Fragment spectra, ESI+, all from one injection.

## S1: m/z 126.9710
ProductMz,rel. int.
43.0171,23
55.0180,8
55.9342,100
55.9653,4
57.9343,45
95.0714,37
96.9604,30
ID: Likely inorganic or metal-containing ion. (p = 0.80). RT 1.2 min.

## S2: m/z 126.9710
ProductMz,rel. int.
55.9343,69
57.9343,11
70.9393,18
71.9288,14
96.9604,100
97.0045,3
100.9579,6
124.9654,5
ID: Likely inorganic or metal-containing ion. (p = 0.80). RT 1.1 min.

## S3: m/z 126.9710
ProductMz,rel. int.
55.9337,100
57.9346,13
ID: Tentative composition C3H5Cl2O+. This scan alone may not settle the call. Some main peaks are unassigned, so the spectrum may be mixed. RT 1.2 min.

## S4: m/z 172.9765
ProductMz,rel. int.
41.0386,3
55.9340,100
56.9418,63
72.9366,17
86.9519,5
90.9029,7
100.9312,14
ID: Likely inorganic or metal-containing ion. (p = 0.80). RT 1.1 min.

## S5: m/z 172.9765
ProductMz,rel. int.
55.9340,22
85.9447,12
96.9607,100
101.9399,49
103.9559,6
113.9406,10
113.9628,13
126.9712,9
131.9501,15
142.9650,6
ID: Likely inorganic or metal-containing ion. (p = 0.80). RT 1.1 min.

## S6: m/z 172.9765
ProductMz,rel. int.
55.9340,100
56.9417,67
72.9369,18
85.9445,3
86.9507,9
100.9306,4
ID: Likely inorganic or metal-containing ion. (p = 0.80). RT 1.1 min.

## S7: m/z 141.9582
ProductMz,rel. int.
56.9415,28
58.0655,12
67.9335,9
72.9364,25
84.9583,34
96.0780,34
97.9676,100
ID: Likely inorganic or metal-containing ion. (p = 0.65). RT 1.2 min.

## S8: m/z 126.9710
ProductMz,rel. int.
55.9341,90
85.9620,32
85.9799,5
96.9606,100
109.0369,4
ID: Likely inorganic or metal-containing ion. (p = 0.80). RT 1.2 min.

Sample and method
Species: Aspergillus section Flavi
Instrument: Agilent Quadrupole Time-of-Flight LC/MS
Preparation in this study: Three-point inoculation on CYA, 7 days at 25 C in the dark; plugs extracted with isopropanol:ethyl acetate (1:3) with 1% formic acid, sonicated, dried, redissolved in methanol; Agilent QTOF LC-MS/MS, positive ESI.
Material: agar culture plugs
Extract: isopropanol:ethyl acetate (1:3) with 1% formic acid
Medium: Czapek yeast agar (CYA)
Time: 7 days
Dataset: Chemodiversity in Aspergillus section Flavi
